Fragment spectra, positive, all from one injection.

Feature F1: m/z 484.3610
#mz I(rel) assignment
91.052 33
105.068 47 C8H9+
107.090 39
120.085 30
121.100 34
160.079 20
271.119 24
283.126 30
319.139 24
342.168 37
367.299 23
413.306 999 C27H41O3+ (H9NO3 lost)
414.311 193
415.313 27
431.317 539 C27H43O4+ (2 H2O + NH3 lost)
432.316 156
433.311 24
466.169 43
Which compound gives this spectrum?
[M+NH4]+ of C27H46O6; probably CC(CCCC(CO)C(=O)O)C1CCC2C3C(O)CC4CC(O)CCC4(C)C3CC(O)C12C or a near isomer. RT = 17.9 min.
Ranked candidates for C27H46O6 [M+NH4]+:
  0.29 CC(CCC(O)C(C)C(=O)O)C1CCC2C3C(O)CC4CC(O)CCC4(C)C3CC(O)C12C
  0.09 CC(CCCC(C)(O)C(=O)O)C1CCC2C3C(O)CC4CC(O)CCC4(C)C3CC(O)C12C
  0.08 CC(CC(O)CC(C)C1CCC2C3C(O)CC4CC(O)CCC4(C)C3CC(O)C12C)C(=O)O
  0.07 CC(CCCC(C)C1CCC2C3C(O)C(O)C4CC(O)CCC4(C)C3CC(O)C12C)C(=O)O
  0.05 CC(CCCC(CO)C(=O)O)C1CCC2C3C(O)CC4CC(O)CCC4(C)C3CC(O)C12C
  0.42 other

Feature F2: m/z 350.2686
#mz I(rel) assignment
92.049 6
93.052 7
106.064 7
110.059 218 C6H8NO+
111.061 10
182.098 6
350.270 999 C21H36NO3+ (precursor)
Annotation?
Tentative composition C21H36NO3+. RT = 17.9 min

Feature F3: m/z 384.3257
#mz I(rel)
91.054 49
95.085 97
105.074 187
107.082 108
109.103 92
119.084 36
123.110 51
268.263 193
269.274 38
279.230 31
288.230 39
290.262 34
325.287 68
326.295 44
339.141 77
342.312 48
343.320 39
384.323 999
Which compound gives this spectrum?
Tentative composition C26H42NO+. RT = 18.0 min

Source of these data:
Organism or sample type: Bacillus tequilensis
MS platform: micrOTOF-Q II
Preparation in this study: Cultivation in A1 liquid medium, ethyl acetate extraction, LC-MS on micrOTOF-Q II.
Sample: method: micrOTOF-Q II; medium: A1 liquid medium; strain: BRB-191; extract: ethyl acetate; material: bacterial culture extract
Data set: Marine Bacteria from Sao / Brazil
MassIVE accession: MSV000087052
